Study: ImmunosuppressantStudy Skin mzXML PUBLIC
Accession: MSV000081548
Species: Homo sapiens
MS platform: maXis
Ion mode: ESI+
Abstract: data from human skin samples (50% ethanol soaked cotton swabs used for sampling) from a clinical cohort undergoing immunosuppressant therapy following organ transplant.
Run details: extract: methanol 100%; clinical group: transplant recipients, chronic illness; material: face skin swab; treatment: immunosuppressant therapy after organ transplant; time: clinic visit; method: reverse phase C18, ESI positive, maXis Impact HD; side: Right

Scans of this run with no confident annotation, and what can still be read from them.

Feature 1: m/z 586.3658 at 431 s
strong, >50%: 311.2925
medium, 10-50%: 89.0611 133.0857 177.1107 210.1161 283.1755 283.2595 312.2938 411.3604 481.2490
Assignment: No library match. No formula scored well.

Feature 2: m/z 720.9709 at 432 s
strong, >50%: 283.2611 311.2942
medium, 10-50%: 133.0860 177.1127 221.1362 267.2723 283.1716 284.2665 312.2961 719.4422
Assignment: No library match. No formula scored well.

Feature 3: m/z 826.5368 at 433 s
strong, >50%: 311.2944 [C20H39O2+]
medium, 10-50%: 89.0586 133.0855 177.1118 312.2980
weak, <10%: 95.0861 [C7H11+] 221.1379 283.1740 313.2981 377.2177
Assignment: A weak lead: PC 40:9;O, C48H78NO9P, [M+H-H2O]+. This scan alone may not settle the call.

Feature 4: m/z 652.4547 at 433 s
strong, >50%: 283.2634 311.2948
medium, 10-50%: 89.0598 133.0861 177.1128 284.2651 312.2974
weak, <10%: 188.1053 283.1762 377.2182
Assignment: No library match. Candidate ion formulas, none certain: C33H67NO9P+, score 0.41. Small ions: 89.0598 C4H9O2+.

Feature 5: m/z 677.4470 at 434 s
strong, >50%: 283.2639 [C18H35O2+] 311.2953 [C20H39O2+]
medium, 10-50%: 89.0596 [C4H9O2+] 133.0865 151.0771 177.1090 284.2681 312.2961 453.3307 675.4449
Assignment: Tentative composition C35H65O12+.
Candidates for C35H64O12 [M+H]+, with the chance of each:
- CCCCCCCCCCCCCCCCCC(=O)OCCOCCOCCOCCOCCOCCOC(=O)CCC(=O)C(=O)O 0.10
- OCCOCCOCCOCCOCCOCCOCCOCCOCCOCCOCCCCCCCCCOc1ccccc1 0.06
- CCCCCCCOCCOCCOCCOCCOCCOCCOCCOCCOCCOCCOCCOc1ccccc1 0.03
- something else 0.81

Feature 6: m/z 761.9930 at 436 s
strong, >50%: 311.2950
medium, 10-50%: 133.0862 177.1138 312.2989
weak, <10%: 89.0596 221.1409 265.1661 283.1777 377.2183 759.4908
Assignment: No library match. No formula scored well. Small ions: 89.0596 C4H9O2+.

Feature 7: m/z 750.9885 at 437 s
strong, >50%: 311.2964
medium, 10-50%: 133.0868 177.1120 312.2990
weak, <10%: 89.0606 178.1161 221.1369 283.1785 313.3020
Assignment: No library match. No formula scored well. Small ions: 89.0606 C4H9O2+.

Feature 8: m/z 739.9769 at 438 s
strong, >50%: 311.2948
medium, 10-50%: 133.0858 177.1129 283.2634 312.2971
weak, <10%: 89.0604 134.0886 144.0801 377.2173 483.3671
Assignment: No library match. No formula scored well. Small ions: 144.0801 C10H10N+, 89.0604 C4H9O2+.

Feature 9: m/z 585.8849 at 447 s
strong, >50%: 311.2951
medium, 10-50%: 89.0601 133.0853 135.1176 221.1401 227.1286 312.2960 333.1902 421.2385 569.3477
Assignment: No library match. No formula scored well. Small ions: 135.1176 C10H15+, 89.0601 C4H9O2+.

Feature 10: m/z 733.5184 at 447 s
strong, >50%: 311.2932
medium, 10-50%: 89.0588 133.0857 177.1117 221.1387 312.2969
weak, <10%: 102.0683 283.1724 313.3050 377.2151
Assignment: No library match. No formula scored well. Small ions: 89.0588 C4H9O2+.

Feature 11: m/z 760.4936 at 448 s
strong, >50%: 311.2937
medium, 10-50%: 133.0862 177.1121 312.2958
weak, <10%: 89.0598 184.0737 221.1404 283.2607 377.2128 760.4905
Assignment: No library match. No formula scored well. Small ions: 89.0598 C4H9O2+.

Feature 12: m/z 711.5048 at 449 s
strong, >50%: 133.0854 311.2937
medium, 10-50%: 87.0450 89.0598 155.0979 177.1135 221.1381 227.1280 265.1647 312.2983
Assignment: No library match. No formula scored well. Small ions: 89.0598 C4H9O2+, 87.0450 C4H7O2+.

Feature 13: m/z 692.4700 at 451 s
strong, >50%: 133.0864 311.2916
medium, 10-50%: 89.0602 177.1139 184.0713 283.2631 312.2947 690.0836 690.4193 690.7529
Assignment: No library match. No formula scored well. Small ions: 89.0602 C4H9O2+.

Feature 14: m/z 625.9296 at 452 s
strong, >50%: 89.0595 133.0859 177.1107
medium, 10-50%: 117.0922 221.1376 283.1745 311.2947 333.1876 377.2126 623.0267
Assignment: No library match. No formula scored well. Small ions: 89.0595 C4H9O2+.

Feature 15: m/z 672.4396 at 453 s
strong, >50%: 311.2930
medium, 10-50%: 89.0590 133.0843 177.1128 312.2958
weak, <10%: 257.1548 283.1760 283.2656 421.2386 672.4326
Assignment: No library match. No formula scored well. Small ions: 89.0590 C4H9O2+.

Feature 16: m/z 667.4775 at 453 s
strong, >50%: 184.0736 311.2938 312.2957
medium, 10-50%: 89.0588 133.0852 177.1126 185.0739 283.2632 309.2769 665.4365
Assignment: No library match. No formula scored well. Small ions: 89.0588 C4H9O2+.

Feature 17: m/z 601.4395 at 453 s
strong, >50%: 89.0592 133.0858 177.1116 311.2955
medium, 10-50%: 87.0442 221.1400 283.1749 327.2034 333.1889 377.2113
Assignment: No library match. No formula scored well. Small ions: 89.0592 C4H9O2+, 87.0442 C4H7O2+.

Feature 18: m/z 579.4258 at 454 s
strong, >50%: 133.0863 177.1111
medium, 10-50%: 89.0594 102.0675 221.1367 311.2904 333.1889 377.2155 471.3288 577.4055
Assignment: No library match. No formula scored well. Small ions: 89.0594 C4H9O2+.

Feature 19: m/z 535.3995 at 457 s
strong, >50%: 89.0595 133.0858 177.1115
medium, 10-50%: 102.0677 117.0906 [C6H13O2+] 221.1373 239.1494 [C10H23O6+] 283.1766 333.1898 377.2119
Assignment: Tentative composition C32H55O6+. This scan alone may not settle the call.

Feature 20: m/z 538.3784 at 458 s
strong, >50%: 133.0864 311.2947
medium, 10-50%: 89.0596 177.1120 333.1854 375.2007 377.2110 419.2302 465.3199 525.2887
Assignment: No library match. No formula scored well. Small ions: 89.0596 C4H9O2+.

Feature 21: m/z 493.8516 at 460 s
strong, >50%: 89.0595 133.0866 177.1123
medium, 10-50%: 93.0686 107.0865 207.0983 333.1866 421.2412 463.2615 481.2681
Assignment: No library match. No formula scored well. Small ions: 107.0865 C8H11+, 89.0595 C4H9O2+.

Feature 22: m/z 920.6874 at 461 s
strong, >50%: 133.0856 177.1124 920.6884 [precursor]
medium, 10-50%: 89.0601 [C4H9O2+] 117.0910 [C6H13O2+] 134.0886 225.2559 313.3100 [C20H41O2+] 523.3611 903.6622 [C46H95O16+ loss of NH3]
Assignment: Likely formula C46H94O16 ([M+NH4]+, ion C46H98NO16+).
Candidates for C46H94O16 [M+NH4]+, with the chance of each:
- CCCCCCCCCCCCCCCCOCCOCCOCCOCCOCCOCCOCCOCCOCCOCCOCCOCCOCCOCCOCCO 0.22
- something else 0.78

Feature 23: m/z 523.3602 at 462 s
strong, >50%: 521.3436 523.3586 [precursor]
medium, 10-50%: 211.0940 [C9H16NaO4+] 267.1209 [C12H20NaO5+] 313.2738 [C19H37O3+]
weak, <10%: 209.0783 [C9H14NaO4+] 212.0954 245.1396 [C12H21O5+] 265.1087 314.2720
Assignment: Composition C28H52NaO7+; not identified further. Likely class: Glycerolipids.

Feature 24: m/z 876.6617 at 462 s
strong, >50%: 133.0852 876.6608 [precursor]
medium, 10-50%: 89.0593 [C4H9O2+] 117.0914 [C6H13O2+] 134.0882 177.1125 225.2575 [C16H33+] 313.3087 [C20H41O2+] 357.3357 [C22H45O3+] 859.6354 [C44H91O15+ loss of NH3]
Assignment: [M+NH4]+ of C44H90O15; a weak lead is CCCCCCCCCCCCCCCCOCCOCCOCCOCCOCCOCCOCCOCCOCCOCCOCCOCCOCCOCCO or something close to it.
Candidates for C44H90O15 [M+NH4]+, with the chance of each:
- CCCCCCCCCCCCCCCCOCCOCCOCCOCCOCCOCCOCCOCCOCCOCCOCCOCCOCCOCCO 0.33
- something else 0.67

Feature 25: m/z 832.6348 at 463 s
strong, >50%: 133.0857 177.1120 832.6316 [precursor]
medium, 10-50%: 89.0602 [C4H9O2+] 117.0918 [C6H13O2+] 221.1378 [C10H21O5+] 283.2615 [C18H35O2+] 313.3071 357.3393 [C25H43N+•] 815.6105 [C42H87O14+ loss of NH3]
Assignment: Likely formula C42H86O14 ([M+NH4]+, ion C42H90NO14+).
Candidates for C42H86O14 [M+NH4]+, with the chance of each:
- CCCCCCCCCCCCCCCCOCCOCCOCCOCCOCCOCCOCCOCCOCCOCCOCCOCCOCCO 0.26
- something else 0.74

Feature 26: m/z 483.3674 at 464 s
strong, >50%: 97.1006 [C7H13+] 125.0958 [C8H13O+] 483.3655 [precursor]
medium, 10-50%: 107.0856 [C8H11+] 109.1016 [C8H13+] 111.0804 [C7H11O+] 153.0923 171.0993 189.1115 [C9H17O4+] 227.1267 [C12H19O4+]
Assignment: Tentative composition C28H51O6+. May be an in-source fragment.

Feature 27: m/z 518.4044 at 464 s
strong, >50%: 227.1272 [C12H19O4+] 245.1375 [C12H21O5+] 313.2729 [C19H37O3+]
medium, 10-50%: 125.0964 [C8H13O+] 171.1007 [C9H15O3+] 189.1115 [C9H17O4+] 228.1310 314.2758 483.3664 [C28H51O6+ loss of H2O + NH3] 484.3713
Assignment: Tentative composition C28H56NO7+.

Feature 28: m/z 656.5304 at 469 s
strong, >50%: 89.0608 133.0852 177.1122
medium, 10-50%: 211.0936 227.1291 [C12H19O4+] 283.1742 [C12H27O7+] 639.5009 [C34H71O10+ loss of NH3] 653.4745 654.4744 656.5337 [precursor]
Assignment: Likely formula C34H70O10 ([M+NH4]+, ion C34H74NO10+).
Candidates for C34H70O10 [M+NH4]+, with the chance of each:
- CCCCCCCCCCCCCCCCOCCOCCOCCOCCOCCOCCOCCOCCOCCO 0.43
- something else 0.57

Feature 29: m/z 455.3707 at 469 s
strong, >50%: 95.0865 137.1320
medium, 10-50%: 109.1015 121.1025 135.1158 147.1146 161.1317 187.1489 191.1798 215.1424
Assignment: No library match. No formula scored well. Small ions: 137.1320 C10H17+, 109.1015 C8H13+, 95.0865 C7H11+.

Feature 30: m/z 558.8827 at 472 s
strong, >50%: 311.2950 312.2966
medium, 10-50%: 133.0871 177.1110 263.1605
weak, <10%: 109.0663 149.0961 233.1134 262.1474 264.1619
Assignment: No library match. No formula scored well.

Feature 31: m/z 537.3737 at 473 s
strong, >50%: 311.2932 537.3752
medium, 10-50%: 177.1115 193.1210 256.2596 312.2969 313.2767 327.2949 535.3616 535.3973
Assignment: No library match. No formula scored well.

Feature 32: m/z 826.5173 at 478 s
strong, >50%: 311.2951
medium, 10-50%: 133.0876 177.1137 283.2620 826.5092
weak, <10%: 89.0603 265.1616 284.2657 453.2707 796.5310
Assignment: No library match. No formula scored well. Small ions: 89.0603 C4H9O2+.

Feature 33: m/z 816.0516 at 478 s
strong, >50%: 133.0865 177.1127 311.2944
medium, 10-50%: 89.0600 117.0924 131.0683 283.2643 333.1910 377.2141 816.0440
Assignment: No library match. No formula scored well. Small ions: 89.0600 C4H9O2+.

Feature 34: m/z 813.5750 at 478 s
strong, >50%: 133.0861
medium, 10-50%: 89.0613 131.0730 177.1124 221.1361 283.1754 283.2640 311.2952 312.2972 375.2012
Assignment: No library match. No formula scored well.
